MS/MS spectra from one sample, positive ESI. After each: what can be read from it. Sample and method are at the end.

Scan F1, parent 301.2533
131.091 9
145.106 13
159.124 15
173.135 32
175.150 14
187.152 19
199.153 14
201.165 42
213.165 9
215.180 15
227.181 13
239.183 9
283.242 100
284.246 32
Composition C21H33O+; not identified further. A better scan would help confirm this. tR 333 s.
Fragment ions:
  175.150: C13H19+
  201.165: C15H21+
  213.165: C16H21+ loss of C5H12O
  215.180: C16H23+ loss of C5H10O
  227.181: C17H23+ loss of C4H10O
  283.242: C21H31+ loss of H2O

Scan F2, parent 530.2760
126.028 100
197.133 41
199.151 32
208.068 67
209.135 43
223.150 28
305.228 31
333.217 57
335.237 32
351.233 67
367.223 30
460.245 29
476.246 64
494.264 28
Ion C26H44NO8S+, likely [M+H]+ of C26H43NO8S; structure open. Class: Steroids and steroid derivatives. tR 223 s.
Fragment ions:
  197.133: C15H17+
  199.151: C15H19+
  209.135: C16H17+
  223.150: C17H19+
  305.228: C23H29+
  335.237: C24H31O+
  351.233: C24H31O2+

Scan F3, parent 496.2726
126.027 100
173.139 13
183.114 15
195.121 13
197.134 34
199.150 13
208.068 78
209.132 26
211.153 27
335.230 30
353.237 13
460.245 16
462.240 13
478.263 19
Ion C26H42NO6S+, likely [M+H]+ of C26H41NO6S; structure open. tR 201 s.
Fragment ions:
  195.121: C12H19S+
  197.134: C15H17+
  199.150: C15H19+
  209.132: C16H17+
  211.153: C13H23S+
  353.237: C17H37O5S+
  478.263: C26H40NO5S+ loss of H2O

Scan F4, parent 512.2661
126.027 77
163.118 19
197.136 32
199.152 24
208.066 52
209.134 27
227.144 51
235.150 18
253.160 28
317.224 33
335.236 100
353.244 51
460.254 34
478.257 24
Ion C26H42NO7S+, likely [M+H]+ of C26H41NO7S; structure open. A better scan would help confirm this. tR 220 s.
Fragment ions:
  197.136: C12H21S+
  199.152: C12H23S+
  208.066: C7H14NO4S+
  209.134: C16H17+
  227.144: C16H19O+
  235.150: C18H19+
  253.160: C18H21O+
  335.236: C24H31O+
Chance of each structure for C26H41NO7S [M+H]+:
  CC(CCC(=O)NCCS(=O)(=O)O)C1CCC2C3C(=O)CC4CC(O)CCC4(C)C3CC(=O)C12C (in silico) 10%
  other 90%

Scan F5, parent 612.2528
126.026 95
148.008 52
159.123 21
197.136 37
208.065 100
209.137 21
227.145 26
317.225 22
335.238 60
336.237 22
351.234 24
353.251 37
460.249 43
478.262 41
Best ion formula, uncertain: C26H46NO11S2+. tR 184 s.
Fragment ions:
  148.008: C4H6NO3S+
  197.136: C12H21S+
  208.065: C7H14NO4S+
  209.137: C13H21S+
  227.145: C16H19O+
  335.238: C24H31O+
  336.237: C20H34NOS+

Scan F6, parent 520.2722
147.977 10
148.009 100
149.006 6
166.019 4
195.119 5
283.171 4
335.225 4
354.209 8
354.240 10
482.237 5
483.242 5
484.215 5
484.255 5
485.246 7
Best ion formula, uncertain: C25H38N5O7+. A better scan would help confirm this. tR 177 s.

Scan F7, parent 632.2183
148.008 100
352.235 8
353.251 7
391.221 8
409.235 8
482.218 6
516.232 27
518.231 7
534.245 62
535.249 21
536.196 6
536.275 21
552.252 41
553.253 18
Best ion formula, uncertain: C26H43NNaO11S2+. Another ion of the same compound would help confirm this. tR 189 s.
Fragment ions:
  148.008: C4H6NO3S+

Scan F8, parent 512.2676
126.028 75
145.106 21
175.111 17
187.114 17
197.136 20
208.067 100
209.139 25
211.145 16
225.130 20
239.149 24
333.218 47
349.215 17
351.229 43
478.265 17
Composition C26H42NO7S+; not identified further. tR 197 s.
Fragment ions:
  145.106: C8H17S+
  197.136: C12H21S+
  209.139: C9H21O5+
  225.130: C13H21OS+
  349.215: C24H29O2+

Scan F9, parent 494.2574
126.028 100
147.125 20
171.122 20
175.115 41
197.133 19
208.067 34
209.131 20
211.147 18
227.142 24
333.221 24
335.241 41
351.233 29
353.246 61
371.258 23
Best ion formula, uncertain: C26H40NO6S+. tR 225 s.
Fragment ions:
  171.122: C10H19S+
  175.115: C9H19OS+
  197.133: C15H17+
  227.142: C16H19O+
  333.221: C24H29O+
  351.233: C24H31O2+
  371.258: C24H35O3+

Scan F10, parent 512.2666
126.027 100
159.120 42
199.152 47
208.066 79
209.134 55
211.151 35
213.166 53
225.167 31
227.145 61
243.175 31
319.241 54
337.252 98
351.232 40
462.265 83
Composition C26H42NO7S+; not identified further. tR 230 s.
Fragment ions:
  159.120: C9H19S+
  199.152: C12H23S+
  208.066: C7H14NO4S+
  209.134: C16H17+
  211.151: C16H19+
  213.166: C16H21+
  227.145: C16H19O+
  243.175: C17H23O+
  319.241: C24H31+
  337.252: C24H33O+
  351.232: C24H31O2+

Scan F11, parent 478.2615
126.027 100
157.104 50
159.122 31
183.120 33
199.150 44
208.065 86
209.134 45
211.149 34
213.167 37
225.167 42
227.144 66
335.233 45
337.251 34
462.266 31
Best ion formula, uncertain: C26H40NO5S+. tR 230 s.
Fragment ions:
  157.104: C9H17S+
  159.122: C9H19S+
  183.120: C11H19S+
  199.150: C15H19+
  208.065: C7H14NO4S+
  209.134: C16H17+
  211.149: C16H19+
  213.167: C13H25S+
  225.167: C14H25S+
  227.144: C16H19O+

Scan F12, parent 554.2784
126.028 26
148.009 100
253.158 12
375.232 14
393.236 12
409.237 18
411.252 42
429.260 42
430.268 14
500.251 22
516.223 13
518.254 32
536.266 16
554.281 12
Best ion formula, uncertain: C26H45NNaO8S+. Class: Steroids and steroid derivatives. tR 215 s.
Fragment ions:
  429.260: C24H38NaO5+
  536.266: C26H43NNaO7S+ loss of H2O
  554.281: precursor

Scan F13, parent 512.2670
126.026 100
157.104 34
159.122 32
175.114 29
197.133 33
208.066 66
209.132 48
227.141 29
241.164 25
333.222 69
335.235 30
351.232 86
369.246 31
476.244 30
Composition C26H42NO7S+; not identified further. Class: Steroids and steroid derivatives. tR 211 s.
Fragment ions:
  157.104: C9H17S+
  159.122: C9H19S+
  175.114: C12H15O+
  197.133: C15H17+
  208.066: C7H14NO4S+
  209.132: C16H17+
  241.164: C14H25OS+
  333.222: C24H29O+
  351.232: C24H31O2+

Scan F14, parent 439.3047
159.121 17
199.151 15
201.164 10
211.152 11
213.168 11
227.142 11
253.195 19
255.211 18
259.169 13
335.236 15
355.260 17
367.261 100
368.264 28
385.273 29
Best ion formula, uncertain: C25H43O6+. Another ion of the same compound would help confirm this. tR 301 s.

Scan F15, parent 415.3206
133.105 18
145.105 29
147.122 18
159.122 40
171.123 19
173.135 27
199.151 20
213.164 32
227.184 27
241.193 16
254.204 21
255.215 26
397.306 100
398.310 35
Composition C27H43O3+; not identified further. A better scan would help confirm this. Some main peaks are unassigned, so the spectrum may be mixed. tR 343 s.

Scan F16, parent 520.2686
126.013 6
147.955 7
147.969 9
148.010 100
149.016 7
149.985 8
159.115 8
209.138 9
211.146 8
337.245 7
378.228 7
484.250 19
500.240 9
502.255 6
Ion C26H43NNaO6S+, likely [M+Na]+ of C26H43NO6S; structure open. Some main peaks are unassigned, so the spectrum may be mixed. tR 182 s.

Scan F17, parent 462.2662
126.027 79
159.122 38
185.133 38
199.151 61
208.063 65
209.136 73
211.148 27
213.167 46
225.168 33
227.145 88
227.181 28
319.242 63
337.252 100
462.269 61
Best ion formula, uncertain: C26H40NO4S+. tR 249 s.
Fragment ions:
  159.122: C9H19S+
  185.133: C14H17+
  208.063: C10H10NO4+
  209.136: C13H21S+
  211.148: C16H19+
  213.167: C13H25S+
  225.168: C14H25S+
  227.145: C16H19O+
  227.181: C17H23+
  319.242: C24H31+
  337.252: C24H33O+
  462.269: precursor

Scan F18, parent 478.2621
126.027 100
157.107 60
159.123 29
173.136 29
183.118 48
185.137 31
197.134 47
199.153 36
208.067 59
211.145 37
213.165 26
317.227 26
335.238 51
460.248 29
Composition C26H40NO5S+; not identified further. tR 238 s.
Fragment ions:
  157.107: C9H17S+
  173.136: C10H21S+
  183.118: C14H15+
  185.137: C11H21S+
  197.134: C15H17+
  199.153: C12H23S+
  213.165: C16H21+
  317.227: C24H29+
  335.238: C24H31O+

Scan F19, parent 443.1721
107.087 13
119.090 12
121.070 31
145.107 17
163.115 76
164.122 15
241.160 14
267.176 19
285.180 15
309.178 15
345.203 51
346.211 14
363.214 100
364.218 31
Fragments with one fitting formula: 107.087 C8H11+. tR 193 s.

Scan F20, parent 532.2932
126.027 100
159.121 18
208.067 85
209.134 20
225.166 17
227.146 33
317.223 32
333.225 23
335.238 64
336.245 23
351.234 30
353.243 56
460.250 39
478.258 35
Ion C26H46NO8S+, likely [M+H]+ of C26H45NO8S; structure open. tR 198 s.
Fragment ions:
  159.121: C9H19S+
  209.134: C16H17+
  225.166: C17H21+
  335.238: C24H31O+

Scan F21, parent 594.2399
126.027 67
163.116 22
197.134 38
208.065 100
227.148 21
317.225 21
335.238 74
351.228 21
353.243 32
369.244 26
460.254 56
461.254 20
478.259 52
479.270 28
Ion C26H44NO10S2+, likely [M+H]+ of C26H43NO10S2; structure open. Class: Steroids and steroid derivatives. tR 190 s.
Fragment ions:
  163.116: C8H19OS+
  197.134: C15H17+
  208.065: C7H14NO4S+
  227.148: C13H23OS+
  335.238: C24H31O+
  369.244: C24H33O3+
Chance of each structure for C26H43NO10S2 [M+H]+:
  CC(CCC(=O)NCCS(=O)(=O)O)C1CCC2C3C(=O)CC4CC(OS(=O)(=O)O)CCC4(C)C3CC(O)C12C (in silico) 6%
  CC(CCC(=O)NCCS(=O)(=O)O)C1CCC2C3C(OS(=O)(=O)O)CC4CC(=O)CCC4(C)C3CC(O)C12C (in silico) 4%
  other 90%

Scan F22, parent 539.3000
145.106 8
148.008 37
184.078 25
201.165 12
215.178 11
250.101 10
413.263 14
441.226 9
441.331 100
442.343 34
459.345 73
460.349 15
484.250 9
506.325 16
Best ion formula, uncertain: C27H48NaO7S+. tR 327 s.

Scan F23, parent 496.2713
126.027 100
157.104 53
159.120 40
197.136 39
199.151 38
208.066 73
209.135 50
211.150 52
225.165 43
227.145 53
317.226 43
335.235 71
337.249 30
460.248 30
Composition C26H42NO6S+; not identified further. tR 229 s.
Fragment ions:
  157.104: C9H17S+
  197.136: C12H21S+
  199.151: C12H23S+
  208.066: C7H14NO4S+
  209.135: C16H17+
  211.150: C16H19+
  225.165: C17H21+
  227.145: C16H19O+
  317.226: C24H29+

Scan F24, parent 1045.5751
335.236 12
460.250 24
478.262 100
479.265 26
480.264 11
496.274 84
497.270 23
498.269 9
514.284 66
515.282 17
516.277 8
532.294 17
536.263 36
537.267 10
Best ion formula, uncertain: C52H89N2O15S2+. Another ion of the same compound would help confirm this. tR 240 s.
Fragment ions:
  460.250: C29H34NO4+

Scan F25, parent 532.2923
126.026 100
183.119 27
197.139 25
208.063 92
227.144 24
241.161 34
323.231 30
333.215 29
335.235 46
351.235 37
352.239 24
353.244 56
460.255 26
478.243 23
Ion C26H46NO8S+, likely [M+H]+ of C26H45NO8S; structure open. Class: Steroids and steroid derivatives. tR 200 s.
Fragment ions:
  183.119: C14H15+
  208.063: C10H10NO4+
  227.144: C16H19O+
  241.161: C17H21O+
  460.255: C26H38NO4S+ loss of H8O4
Chance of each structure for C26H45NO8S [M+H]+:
  CC(CCC(=O)NCCS(=O)(=O)O)C1CCC2C3C(O)CC4C(O)C(O)CCC4(C)C3CC(O)C12C 11%
  CC(CCC(=O)NCCS(=O)(=O)O)C1CCC2(O)C3C(O)CC4CC(O)CC(O)C4(C)C3CCC12C 9%
  CC(CCC(=O)NCCS(=O)(=O)O)C1C(O)CC2C3C(O)C(O)C4CC(O)CCC4(C)C3CCC21C (in silico) 7%
  other 73%

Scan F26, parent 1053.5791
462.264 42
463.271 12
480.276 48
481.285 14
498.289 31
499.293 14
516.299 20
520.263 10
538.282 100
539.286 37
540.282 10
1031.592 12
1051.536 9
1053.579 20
Composition C52H90N2NaO14S2+; not identified further. tR 257 s.

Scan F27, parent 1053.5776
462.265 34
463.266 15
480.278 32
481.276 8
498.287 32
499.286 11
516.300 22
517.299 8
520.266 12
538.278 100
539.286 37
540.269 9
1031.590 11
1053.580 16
Composition C52H90N2NaO14S2+; not identified further. tR 259 s.

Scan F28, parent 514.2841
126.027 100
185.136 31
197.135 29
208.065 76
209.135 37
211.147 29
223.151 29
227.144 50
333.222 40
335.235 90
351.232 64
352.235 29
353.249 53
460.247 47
Ion C26H44NO7S+, likely [M+H]+ of C26H43NO7S; structure open. tR 225 s.
Fragment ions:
  185.136: C11H21S+
  208.065: C7H14NO4S+
  209.135: C16H17+
  227.144: C16H19O+
  333.222: C24H29O+
  351.232: C24H31O2+
  353.249: C24H33O2+
Chance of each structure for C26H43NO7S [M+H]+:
  7-oxo-taurodeoxycholate, CC(CCC(=O)NCCS(=O)(=O)O)C1CCC2C3C(=O)CC4CC(O)CCC4(C)C3CC(O)C12C 49%
  CC(CCC(=O)NCCS(=O)(=O)O)C1CCC23C4C(CC(O)C12C)C1(C)CCC(O)CC1CC43O 3%
  other 48%

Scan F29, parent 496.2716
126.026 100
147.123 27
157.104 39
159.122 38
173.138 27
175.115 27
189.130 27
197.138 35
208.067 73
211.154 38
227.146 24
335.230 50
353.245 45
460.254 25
Ion C26H42NO6S+, likely [M+H]+ of C26H41NO6S; structure open. tR 213 s.
Fragment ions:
  157.104: C9H17S+
  159.122: C9H19S+
  173.138: C10H21S+
  175.115: C9H19OS+
  197.138: C12H21S+
  211.154: C13H23S+
  227.146: C13H23OS+
  460.254: C26H38NO4S+ loss of 2 H2O

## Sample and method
Source given for the study: animalia
MS platform: maXis
Preparation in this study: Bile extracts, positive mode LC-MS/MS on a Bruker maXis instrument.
Material: bile
Method: positive mode LC-MS/MS, maXis
Study: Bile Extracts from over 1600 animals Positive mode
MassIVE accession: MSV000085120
